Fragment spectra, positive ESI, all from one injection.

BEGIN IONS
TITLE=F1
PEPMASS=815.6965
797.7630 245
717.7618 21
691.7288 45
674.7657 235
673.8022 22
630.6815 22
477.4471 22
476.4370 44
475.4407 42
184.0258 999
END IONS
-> Best ion formula, uncertain: C47H96N2O6P+. A better scan would help confirm this. Retention 65.4 min.

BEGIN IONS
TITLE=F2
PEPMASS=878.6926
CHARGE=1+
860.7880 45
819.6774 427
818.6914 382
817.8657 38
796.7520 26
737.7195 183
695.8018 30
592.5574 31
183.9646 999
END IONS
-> Best ion formula, uncertain: C52H97NO7P+. A better scan would help confirm this. Retention 65.4 min.

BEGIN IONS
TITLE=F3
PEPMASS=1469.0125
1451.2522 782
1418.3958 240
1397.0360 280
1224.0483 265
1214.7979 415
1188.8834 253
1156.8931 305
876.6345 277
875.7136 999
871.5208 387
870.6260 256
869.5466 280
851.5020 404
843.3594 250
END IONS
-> Best ion formula, uncertain: C81H148NO17P2+. Retention 65.5 min.

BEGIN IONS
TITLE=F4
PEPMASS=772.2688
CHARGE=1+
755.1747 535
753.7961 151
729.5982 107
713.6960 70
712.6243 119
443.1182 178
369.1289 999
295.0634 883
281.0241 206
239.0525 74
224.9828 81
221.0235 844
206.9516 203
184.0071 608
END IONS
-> Reads as siloxane background ion. A better scan would help confirm this. Retention 65.5 min.

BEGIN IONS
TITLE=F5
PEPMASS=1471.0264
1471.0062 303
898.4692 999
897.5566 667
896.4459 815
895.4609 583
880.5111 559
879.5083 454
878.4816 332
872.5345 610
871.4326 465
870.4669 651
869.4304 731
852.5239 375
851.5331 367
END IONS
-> Best ion formula, uncertain: C81H150NO17P2+. Much of the strong signal is not assigned to this ion. Retention 65.5 min.

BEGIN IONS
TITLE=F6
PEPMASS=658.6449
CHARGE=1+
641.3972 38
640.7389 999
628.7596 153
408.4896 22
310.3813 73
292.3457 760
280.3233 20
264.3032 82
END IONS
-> The ion is C44H84NO2+. A better scan would help confirm this. Much of the strong signal is not assigned to this ion. Retention 65.6 min.

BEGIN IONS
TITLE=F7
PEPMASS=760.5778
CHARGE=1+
742.8094 84
741.8785 29
619.7000 62
524.6375 27
448.4355 162
420.3610 54
392.3610 122
369.4566 32
364.3275 38
313.2789 21
184.0228 999 C7H6NO5+
END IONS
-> C42H83NO8P+; most likely C42H82NO8P as [M+H]+. No structure assigned. Class: Glycerophospholipids. A better scan would help confirm this. Retention 65.6 min.

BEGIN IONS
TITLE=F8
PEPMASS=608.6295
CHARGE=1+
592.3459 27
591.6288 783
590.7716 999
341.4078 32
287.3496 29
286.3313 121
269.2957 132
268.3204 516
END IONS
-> Reads as inorganic or metal-containing ion. A better scan would help confirm this. Retention 65.6 min.

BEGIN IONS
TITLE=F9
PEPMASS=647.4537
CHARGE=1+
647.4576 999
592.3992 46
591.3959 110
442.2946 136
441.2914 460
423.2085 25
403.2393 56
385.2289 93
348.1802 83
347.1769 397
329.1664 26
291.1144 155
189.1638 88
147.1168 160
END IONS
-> Fragments with one fitting formula: 147.1168 C11H15+. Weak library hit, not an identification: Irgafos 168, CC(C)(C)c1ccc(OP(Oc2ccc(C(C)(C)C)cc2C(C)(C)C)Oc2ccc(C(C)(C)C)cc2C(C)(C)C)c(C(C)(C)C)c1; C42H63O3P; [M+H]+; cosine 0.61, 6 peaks. Retention 65.6 min.

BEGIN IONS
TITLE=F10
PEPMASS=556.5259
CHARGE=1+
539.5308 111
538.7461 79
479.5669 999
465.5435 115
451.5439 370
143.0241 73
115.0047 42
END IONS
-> Best ion formula, uncertain: C34H70NO4+. A better scan would help confirm this. Much of the strong signal is not assigned to this ion. Retention 65.7 min.

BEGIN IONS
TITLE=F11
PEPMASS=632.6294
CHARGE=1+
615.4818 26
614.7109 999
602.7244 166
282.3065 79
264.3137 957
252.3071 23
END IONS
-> The ion is C42H82NO2+. A better scan would help confirm this. Much of the strong signal is not assigned to this ion. Retention 65.7 min.

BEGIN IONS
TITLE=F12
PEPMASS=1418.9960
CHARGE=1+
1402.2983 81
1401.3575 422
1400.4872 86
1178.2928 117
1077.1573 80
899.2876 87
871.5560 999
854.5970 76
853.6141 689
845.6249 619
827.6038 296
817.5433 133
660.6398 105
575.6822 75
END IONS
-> Best ion formula, uncertain: C77H146NO17P2+. A better scan would help confirm this. Much of the strong signal is not assigned to this ion. Retention 65.7 min.

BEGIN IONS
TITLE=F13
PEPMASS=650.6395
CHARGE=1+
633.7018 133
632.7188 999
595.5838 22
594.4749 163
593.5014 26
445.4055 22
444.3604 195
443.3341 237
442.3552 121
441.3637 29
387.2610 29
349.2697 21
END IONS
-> The ion is C42H84NO3+. A better scan would help confirm this. Retention 65.7 min.

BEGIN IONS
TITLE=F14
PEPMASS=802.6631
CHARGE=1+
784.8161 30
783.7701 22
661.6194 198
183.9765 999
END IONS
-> Best ion formula, uncertain: C46H93NO7P+. Class: Glycerophospholipids. A better scan would help confirm this. Retention 65.7 min.

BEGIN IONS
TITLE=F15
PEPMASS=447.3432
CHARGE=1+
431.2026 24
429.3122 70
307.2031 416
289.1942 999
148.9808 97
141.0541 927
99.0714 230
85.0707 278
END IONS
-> Best ion formula, uncertain: C28H47O4+. A better scan would help confirm this. Much of the strong signal is not assigned to this ion. Retention 65.7 min.

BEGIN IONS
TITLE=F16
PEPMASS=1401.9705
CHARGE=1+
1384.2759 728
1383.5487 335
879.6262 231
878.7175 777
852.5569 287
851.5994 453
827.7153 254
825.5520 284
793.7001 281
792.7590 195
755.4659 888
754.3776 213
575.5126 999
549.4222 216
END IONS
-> Best ion formula, uncertain: C77H143O17P2+. Another ion of the same compound would help confirm this. Much of the strong signal is not assigned to this ion. Retention 65.8 min.

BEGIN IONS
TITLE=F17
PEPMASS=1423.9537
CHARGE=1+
604.5357 38
602.5204 62
601.5173 55
576.5048 357
575.5015 404
550.4887 56
549.4855 70
547.4695 41
275.9716 46
274.9681 999 C3H10NaO9P2+
265.2517 51 C18H33O+
256.9578 117 C3H8NaO8P2+
176.9917 42 C3H7NaO5P+
95.0849 43 C7H11+
END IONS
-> Tentatively the lipid CL 68:4 (C77H142O17P2, [M+Na]+). Retention 65.8 min.

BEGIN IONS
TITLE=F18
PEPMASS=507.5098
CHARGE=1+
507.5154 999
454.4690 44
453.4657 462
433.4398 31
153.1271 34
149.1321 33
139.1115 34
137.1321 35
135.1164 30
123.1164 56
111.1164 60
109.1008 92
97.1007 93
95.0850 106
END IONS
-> Formula candidates: C34H67O2+ (score 0.90, explains 95%). If C34H67O2+: peaks explained: 453.4657 C30H61O2+, 433.4398 C30H57O+, 153.1271 C10H17O+, 149.1321 C11H17+, 139.1115 C9H15O+, 137.1321 C10H17+, 135.1164 C10H15+, 123.1164 C9H15+, 111.1164 C8H15+, 109.1008 C8H13+, 97.1007 C7H13+, 95.0850 C7H11+. Retention 65.9 min.

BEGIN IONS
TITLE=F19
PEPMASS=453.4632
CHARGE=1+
453.4655 999 C30H61O2+ precursor
167.1424 198 C11H19O+
163.1477 248 C12H19+
153.1270 266 C10H17O+
149.1321 359 C11H17+
139.1114 341 C9H15O+
135.1164 386 C10H15+
125.0957 282 C8H13O+
121.1007 264 C9H13+
117.0906 248 C6H13O2+
109.1007 202 C8H13+
103.0748 529 C5H11O2+
97.1006 376 C7H13+
95.0850 283 C7H11+
END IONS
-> Best ion formula, uncertain: C30H61O2+. Class: Fatty Acyls. Retention 65.9 min.

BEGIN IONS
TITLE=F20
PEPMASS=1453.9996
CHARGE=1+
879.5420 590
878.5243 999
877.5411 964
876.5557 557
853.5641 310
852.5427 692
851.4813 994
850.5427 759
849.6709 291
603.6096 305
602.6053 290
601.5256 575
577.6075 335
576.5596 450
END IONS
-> Best ion formula, uncertain: C81H147O17P2+. Another ion of the same compound would help confirm this. Much of the strong signal is not assigned to this ion. Retention 66.1 min.

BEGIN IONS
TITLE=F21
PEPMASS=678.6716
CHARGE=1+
678.6668 21 C44H88NO3+ precursor
660.6632 999 C44H86NO2+ loss of H2O
642.6525 72 C44H84NO+ loss of 2 H2O
366.3720 25
330.3358 59 C20H44NO2+
312.3253 330 C20H42NO+
296.3303 135 C20H42N+
294.3149 167 C20H40N+
293.3027 56
292.2991 40 C20H38N+
284.2939 46 C18H38NO+
268.2991 30
266.2834 22
95.0850 28
END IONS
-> Tentatively the lipid Cer 44:1;O2 (C44H87NO3, [M+H]+). Retention 66.2 min.

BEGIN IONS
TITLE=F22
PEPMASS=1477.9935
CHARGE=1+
876.4792 28
603.5241 222
602.5204 471
601.5167 277
600.5029 30
276.9725 48
275.9716 94
274.9682 999 C3H10NaO9P2+
265.2514 48 C18H33O+
256.9578 112 C3H8NaO8P2+
195.0027 35
176.9914 49 C3H7NaO5P+
109.1007 32
95.0849 47 C7H11+
END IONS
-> Tentatively the lipid CL 72:5 (C81H148O17P2, [M+Na]+). Retention 66.2 min.

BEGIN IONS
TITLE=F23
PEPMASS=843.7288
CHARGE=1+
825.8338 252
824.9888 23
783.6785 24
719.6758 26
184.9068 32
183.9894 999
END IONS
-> Best ion formula, uncertain: C49H100N2O6P+. A better scan would help confirm this. Retention 66.3 min.

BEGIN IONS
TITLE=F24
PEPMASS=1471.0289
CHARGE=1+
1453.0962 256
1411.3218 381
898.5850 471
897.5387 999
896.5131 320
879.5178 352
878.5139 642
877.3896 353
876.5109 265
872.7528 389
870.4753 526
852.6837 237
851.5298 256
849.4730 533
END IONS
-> Best ion formula, uncertain: C81H150NO17P2+. A better scan would help confirm this. Much of the strong signal is not assigned to this ion. Retention 66.5 min.

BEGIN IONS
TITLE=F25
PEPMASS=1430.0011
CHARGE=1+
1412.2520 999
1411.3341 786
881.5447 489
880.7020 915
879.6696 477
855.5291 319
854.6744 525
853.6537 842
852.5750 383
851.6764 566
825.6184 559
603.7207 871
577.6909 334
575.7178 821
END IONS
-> Best ion formula, uncertain: C79H147O17P2+. Another ion of the same compound would help confirm this. Much of the strong signal is not assigned to this ion. Retention 66.6 min.

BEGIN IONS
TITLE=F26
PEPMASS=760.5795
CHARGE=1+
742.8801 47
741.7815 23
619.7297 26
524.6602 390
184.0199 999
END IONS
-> The ion is C42H83NO8P+. Retention 66.7 min.

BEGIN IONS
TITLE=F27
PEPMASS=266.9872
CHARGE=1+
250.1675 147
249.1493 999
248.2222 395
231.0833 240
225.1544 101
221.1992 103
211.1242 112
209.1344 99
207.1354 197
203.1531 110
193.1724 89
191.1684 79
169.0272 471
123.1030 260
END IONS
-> Reads as inorganic or metal-containing ion. A better scan would help confirm this. Retention 66.8 min.

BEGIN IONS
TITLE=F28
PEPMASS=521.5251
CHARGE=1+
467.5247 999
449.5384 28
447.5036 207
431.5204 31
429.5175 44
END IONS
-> Reads as inorganic or metal-containing ion. A better scan would help confirm this. Retention 66.8 min.

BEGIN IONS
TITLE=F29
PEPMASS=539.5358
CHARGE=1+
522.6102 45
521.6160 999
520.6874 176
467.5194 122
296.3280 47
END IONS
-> Reads as inorganic or metal-containing ion. Retention 66.8 min.

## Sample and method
Source: Homo sapiens
MS platform: LTQ Orbitrap Velos
Sample metadata: method: lipidomics, positive mode; time: 12 hours; material: Calu-3 2B4 cells; treatment: MERS-CoV delta35 mutant infection
Dataset: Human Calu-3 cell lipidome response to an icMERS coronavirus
